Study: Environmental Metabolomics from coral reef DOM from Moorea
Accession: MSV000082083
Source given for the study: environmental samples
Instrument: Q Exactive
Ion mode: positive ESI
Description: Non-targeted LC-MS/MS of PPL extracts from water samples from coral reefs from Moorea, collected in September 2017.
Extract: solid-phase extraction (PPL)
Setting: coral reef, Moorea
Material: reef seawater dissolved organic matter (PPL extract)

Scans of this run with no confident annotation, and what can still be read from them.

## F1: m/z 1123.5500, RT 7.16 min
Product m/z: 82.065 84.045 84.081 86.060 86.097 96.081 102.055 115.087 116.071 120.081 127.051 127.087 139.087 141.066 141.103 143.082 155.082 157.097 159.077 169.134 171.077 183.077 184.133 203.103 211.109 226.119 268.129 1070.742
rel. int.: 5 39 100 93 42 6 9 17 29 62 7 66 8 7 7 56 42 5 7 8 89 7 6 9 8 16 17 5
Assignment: Low-mass fragments fit 171.077 C7H11N2O3+, 169.134 C9H17N2O+, 159.077 C6H11N2O3+, 157.097 C7H13N2O2+, 155.082 C7H11N2O2+, 143.082 C6H11N2O2+, 141.103 C7H13N2O+, 141.066 C6H9N2O2+, 139.087 C7H11N2O+, 127.087 C6H11N2O+, 127.051 C5H7N2O2+, 120.081 C8H10N+, 116.071 C5H10NO2+, 115.087 C5H11N2O+, 102.055 C4H8NO2+, 96.081 C6H10N+, 86.097 C5H12N+, 86.060 C4H8NO+, 84.081 C5H10N+, 84.045 C4H6NO+, 82.065 C5H8N+. Commonly read as 120.081 (phenylalanine immonium), 86.097 (leucine or isoleucine immonium), 84.081 (lysine or pipecolate immonium), though other structures fit.

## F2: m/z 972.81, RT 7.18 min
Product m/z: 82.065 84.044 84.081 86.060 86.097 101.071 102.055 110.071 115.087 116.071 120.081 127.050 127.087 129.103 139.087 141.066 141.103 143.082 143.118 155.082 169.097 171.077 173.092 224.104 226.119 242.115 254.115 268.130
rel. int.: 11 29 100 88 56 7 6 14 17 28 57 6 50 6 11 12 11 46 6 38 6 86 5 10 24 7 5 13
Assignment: Low-mass fragments fit 173.092 C7H13N2O3+, 171.077 C7H11N2O3+, 169.097 C8H13N2O2+, 155.082 C7H11N2O2+, 143.118 C7H15N2O+, 143.082 C6H11N2O2+, 141.103 C7H13N2O+, 141.066 C6H9N2O2+, 139.087 C7H11N2O+, 129.103 C6H13N2O+, 127.087 C6H11N2O+, 127.050 C5H7N2O2+, 120.081 C8H10N+, 116.071 C5H10NO2+, 115.087 C5H11N2O+, 110.071 C5H8N3+, 102.055 C4H8NO2+, 101.071 C4H9N2O+, 86.097 C5H12N+, 86.060 C4H8NO+, 84.081 C5H10N+, 84.044 C4H6NO+, 82.065 C5H8N+. Commonly read as 120.081 (phenylalanine immonium), 86.097 (leucine or isoleucine immonium), 84.081 (lysine or pipecolate immonium), though other structures fit.

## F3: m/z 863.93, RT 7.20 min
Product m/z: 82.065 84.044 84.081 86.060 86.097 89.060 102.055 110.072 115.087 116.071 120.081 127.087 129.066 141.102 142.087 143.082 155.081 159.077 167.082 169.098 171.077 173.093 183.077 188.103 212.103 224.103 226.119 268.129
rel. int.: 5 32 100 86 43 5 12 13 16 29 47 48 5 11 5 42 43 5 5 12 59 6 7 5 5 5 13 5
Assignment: Low-mass fragments fit 171.077 C7H11N2O3+, 169.098 C8H13N2O2+, 167.082 C8H11N2O2+, 143.082 C6H11N2O2+, 142.087 C7H12NO2+, 141.102 C7H13N2O+, 127.087 C6H11N2O+, 120.081 C8H10N+, 116.071 C5H10NO2+, 115.087 C5H11N2O+, 110.072 C5H8N3+, 102.055 C4H8NO2+, 86.097 C5H12N+, 86.060 C4H8NO+, 84.081 C5H10N+, 84.044 C4H6NO+, 82.065 C5H8N+. Commonly read as 120.081 (phenylalanine immonium), 86.097 (leucine or isoleucine immonium), 84.081 (lysine or pipecolate immonium), though other structures fit.
